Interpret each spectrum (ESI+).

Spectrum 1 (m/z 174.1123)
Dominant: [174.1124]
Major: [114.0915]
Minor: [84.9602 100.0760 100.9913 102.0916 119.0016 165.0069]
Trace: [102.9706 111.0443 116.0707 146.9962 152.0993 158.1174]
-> C8H16NO3+; most likely C8H15NO3 as [M+H]+. No structure assigned. RT = 25 s

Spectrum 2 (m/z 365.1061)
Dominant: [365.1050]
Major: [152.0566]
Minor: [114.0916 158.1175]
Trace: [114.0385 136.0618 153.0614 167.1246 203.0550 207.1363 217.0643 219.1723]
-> The ion is C12H22NaO11+. This scan alone may not settle the call. RT = 26 s

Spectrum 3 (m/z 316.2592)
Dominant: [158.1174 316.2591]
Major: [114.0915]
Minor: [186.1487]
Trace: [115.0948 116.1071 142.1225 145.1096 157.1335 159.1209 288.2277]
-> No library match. Formula candidates: C16H34N3O3+, score 0.59. The first would be C16H33N3O3 as [M+H]+. RT = 26 s

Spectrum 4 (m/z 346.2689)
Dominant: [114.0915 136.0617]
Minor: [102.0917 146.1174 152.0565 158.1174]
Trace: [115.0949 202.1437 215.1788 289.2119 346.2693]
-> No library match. Formula candidates: C17H36N3O4+, score 0.25. RT = 27 s

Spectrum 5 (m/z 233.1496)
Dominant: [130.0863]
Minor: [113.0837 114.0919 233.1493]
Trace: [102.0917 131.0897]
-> C10H21N2O4+; most likely C10H20N2O4 as [M+H]+. No structure assigned. RT = 27 s.
Ranked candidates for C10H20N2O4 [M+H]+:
- [O-][N+]1(CC[N+]2([O-])CCOCC2)CCOCC1 (in silico), p=12%
- something else, p=88%

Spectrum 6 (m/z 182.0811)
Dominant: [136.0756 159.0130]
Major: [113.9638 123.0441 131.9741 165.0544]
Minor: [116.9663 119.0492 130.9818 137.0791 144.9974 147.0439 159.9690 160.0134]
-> Tentatively Tyrosine, NC(Cc1ccc(O)cc1)C(=O)O (C9H11NO3, [M+H]+). Much of the strong signal is not assigned to this ion. RT = 28 s

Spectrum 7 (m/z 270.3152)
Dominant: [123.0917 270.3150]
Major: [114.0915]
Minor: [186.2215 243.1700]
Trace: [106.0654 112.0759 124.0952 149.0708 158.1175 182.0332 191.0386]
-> Tentative composition C18H40N+. This scan alone may not settle the call. Much of the strong signal is not assigned to this ion. RT = 28 s

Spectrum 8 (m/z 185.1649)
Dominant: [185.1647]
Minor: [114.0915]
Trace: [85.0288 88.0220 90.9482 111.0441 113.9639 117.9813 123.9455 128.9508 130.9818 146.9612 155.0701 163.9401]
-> Tentative composition C10H21N2O+. RT = 28 s

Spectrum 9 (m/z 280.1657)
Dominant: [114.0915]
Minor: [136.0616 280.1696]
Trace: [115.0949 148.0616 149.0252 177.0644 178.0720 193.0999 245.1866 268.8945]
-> Tentative composition C14H22N3O3+. RT = 28 s

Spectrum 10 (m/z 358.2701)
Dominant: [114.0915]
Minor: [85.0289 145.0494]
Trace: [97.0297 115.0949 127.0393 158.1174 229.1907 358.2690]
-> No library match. Formula candidates: C18H36N3O4+, score 0.57. The first would be C18H35N3O4 as [M+H]+. Low-mass fragments fit 85.0289 C4H5O2+. RT = 29 s

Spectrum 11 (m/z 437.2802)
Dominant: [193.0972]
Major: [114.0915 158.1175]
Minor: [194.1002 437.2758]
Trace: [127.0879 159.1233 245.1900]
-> Tentative composition C22H37N4O5+. RT = 30 s

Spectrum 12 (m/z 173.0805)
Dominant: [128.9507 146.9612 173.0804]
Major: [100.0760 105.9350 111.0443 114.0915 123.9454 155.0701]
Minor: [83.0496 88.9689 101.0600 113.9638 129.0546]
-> The ion is C8H13O4+. This scan alone may not settle the call. Much of the strong signal is not assigned to this ion. RT = 31 s

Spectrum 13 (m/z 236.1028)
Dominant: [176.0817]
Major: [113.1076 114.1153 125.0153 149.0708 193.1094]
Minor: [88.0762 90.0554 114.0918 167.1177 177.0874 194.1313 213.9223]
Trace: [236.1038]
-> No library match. Formula candidates: C11H14N3O3+, score 0.67. The first would be C11H13N3O3 as [M+H]+. Precursor loses C2H4O2 to 176.0817. Low-mass fragments fit 90.0554 C3H8NO2+, 88.0762 C4H10NO+. RT = 31 s

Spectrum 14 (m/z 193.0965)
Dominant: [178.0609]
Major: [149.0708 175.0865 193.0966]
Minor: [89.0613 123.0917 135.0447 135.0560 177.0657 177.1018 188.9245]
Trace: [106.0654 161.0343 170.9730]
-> C10H13N2O2+; most likely C10H12N2O2 as [M+H]+. No structure assigned. RT = 32 s

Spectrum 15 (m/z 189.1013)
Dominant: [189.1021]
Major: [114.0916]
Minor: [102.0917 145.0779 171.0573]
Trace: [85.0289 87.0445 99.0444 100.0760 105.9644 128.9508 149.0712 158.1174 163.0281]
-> Tentative composition C11H13N2O+. This scan alone may not settle the call. RT = 33 s

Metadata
Species: Homo sapiens
Instrument: Q Exactive
Study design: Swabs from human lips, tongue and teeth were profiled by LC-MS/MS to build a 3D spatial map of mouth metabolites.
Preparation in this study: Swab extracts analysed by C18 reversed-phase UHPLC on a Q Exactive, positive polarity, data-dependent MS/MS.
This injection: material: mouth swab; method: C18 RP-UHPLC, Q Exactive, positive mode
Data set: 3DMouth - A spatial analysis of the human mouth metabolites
